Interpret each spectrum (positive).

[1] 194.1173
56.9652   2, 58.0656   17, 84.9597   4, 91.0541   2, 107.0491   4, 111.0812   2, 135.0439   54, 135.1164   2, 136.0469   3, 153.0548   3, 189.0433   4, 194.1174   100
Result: [M]+ of C11H16NO2; best candidate, uncertain: (4-carboxyphenyl)methyl-trimethylazanium, C[N+](C)(C)Cc1ccc(C(=O)O)cc1. Retention 218 s.
Fragment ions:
194.1174 precursor
135.0439 C8H7O2+
107.0491 C7H7O+
58.0656 C3H8N+
Chance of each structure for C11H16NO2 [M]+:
(4-carboxyphenyl)methyl-trimethylazanium, C[N+](C)(C)Cc1ccc(C(=O)O)cc1: 56%
(3-carboxyphenyl)methyl-trimethylazanium, C[N+](C)(C)Cc1cccc(C(=O)O)c1: 6%
other: 38%

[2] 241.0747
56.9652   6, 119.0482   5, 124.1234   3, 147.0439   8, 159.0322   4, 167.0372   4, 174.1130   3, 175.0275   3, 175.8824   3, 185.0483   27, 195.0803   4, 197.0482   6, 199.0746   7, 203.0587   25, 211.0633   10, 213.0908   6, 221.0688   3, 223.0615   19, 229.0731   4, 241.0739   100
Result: Neutral losses: HF to 221.0688, CH2O to 211.0633. Retention 221 s.

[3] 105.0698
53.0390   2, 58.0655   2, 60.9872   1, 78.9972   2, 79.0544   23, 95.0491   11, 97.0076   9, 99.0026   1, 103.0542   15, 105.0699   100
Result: Ion formula C8H9+; adduct and structure open. This scan alone may not settle the call. Retention 214 s.

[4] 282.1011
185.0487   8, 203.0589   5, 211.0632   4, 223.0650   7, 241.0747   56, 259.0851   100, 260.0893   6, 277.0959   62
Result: Likely metal adduct ion. Retention 221 s.

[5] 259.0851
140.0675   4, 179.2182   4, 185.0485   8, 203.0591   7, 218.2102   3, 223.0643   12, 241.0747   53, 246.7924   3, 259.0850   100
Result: Likely metal adduct ion. Retention 221 s.

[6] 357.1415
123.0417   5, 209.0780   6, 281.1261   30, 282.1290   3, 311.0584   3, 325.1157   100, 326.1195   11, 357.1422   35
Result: C17H22N2NaO5+; most likely C17H22N2O5 as [M+Na]+. No structure assigned. Class: Carboxylic acids and derivatives. Retention 214 s.
Fragment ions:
357.1422 precursor
325.1157 C16H18N2NaO4+
281.1261 C15H18N2NaO2+
209.0780 C9H14NaO4+
123.0417 C5H8NaO2+

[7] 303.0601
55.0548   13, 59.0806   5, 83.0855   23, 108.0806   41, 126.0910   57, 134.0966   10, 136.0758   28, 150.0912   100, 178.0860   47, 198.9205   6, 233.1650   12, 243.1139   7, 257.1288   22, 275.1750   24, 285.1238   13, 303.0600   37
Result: Ranked ion formulas (unconfirmed): C15H12FN2O2S+ (score 0.25, explains 61%). By mass alone: 136.0758 C8H10NO+, 108.0806 C7H10N+, 83.0855 C6H11+. Possible markers: 136.0758 (tyrosine immonium). Retention 218 s.

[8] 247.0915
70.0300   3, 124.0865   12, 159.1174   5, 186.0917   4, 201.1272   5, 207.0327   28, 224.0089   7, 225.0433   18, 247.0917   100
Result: Likely siloxane background ion. Retention 216 s.

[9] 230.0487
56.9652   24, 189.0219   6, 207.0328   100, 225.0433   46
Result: Likely siloxane background ion. Retention 216 s.

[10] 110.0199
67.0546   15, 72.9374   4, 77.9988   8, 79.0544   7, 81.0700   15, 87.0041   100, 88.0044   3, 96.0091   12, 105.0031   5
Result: Reads as magnesium adduct ion (MgC2H4N3O+). This scan alone may not settle the call. Retention 228 s.

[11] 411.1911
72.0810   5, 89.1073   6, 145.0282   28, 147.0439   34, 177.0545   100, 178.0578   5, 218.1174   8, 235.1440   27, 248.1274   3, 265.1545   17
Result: [M+H]+ of C23H26N2O5, probably COc1cc(C=CC(=O)NCCCCNC(=O)C=Cc2ccc(O)cc2)ccc1O. Retention 215 s.
Fragment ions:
265.1545 C14H21N2O3+
235.1440 C13H19N2O2+
218.1174 C13H16NO2+
177.0545 C10H9O3+ feruloyl acylium
147.0439 C9H7O2+ coumaroyl acylium
145.0282 C9H5O2+
89.1073 C4H13N2+
72.0810 C4H10N+
Chance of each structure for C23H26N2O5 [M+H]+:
COc1cc(C=CC(=O)NCCCCNC(=O)C=Cc2ccc(O)cc2)ccc1O: 73%
Coumaroyl feruloylputrescine, COc1cc(C=CC(=O)N(CCCCN)C(=O)C=Cc2ccc(O)cc2)ccc1O: 4%
other: 23%

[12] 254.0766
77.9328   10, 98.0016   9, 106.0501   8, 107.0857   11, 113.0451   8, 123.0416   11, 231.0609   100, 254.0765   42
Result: By mass alone: 106.0501 C3H8NO3+. Retention 217 s.

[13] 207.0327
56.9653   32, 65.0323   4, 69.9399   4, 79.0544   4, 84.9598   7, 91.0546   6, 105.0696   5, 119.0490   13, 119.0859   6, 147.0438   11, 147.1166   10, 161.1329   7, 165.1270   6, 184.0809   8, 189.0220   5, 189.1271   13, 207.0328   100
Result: Neutral losses: H2O to 189.0220. By mass alone: 91.0546 C7H7+, 79.0544 C6H7+. Possible markers: 91.0546 (benzyl or tropylium). Retention 217 s.

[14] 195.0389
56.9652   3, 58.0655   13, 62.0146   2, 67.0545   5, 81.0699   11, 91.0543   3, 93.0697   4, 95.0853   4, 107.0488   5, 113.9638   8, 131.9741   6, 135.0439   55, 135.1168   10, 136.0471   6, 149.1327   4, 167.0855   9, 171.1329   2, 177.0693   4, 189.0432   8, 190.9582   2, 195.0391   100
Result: Not annotated. Retention 216 s.

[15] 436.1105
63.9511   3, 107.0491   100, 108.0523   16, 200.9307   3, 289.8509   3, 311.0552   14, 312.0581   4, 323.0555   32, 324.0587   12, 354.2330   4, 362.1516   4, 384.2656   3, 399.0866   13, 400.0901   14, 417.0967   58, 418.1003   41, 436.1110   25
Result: Ion formula probably C24H19O8+. The selected precursor is its M+1 isotope peak. Retention 225 s.

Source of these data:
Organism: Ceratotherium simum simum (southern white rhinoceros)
MS platform: Q Exactive
Study design: Fecal extracts from rhinoceroses were profiled by untargeted LC-MS/MS. Samples come from two sites (a US zoo and a population) and span several collection dates, with blanks, QC and standards included.
Sample: sex: female; method: C18 reverse phase, positive ESI, Q Exactive; extract: methanol-water (1:1); health: healthy; material: feces; setting: zoo; latitude and longitude as deposited: 32.88 N, 117.23 W
Project: SD Zoo - Rhino fecal samples 2019
Keywords: Rhino, fecal
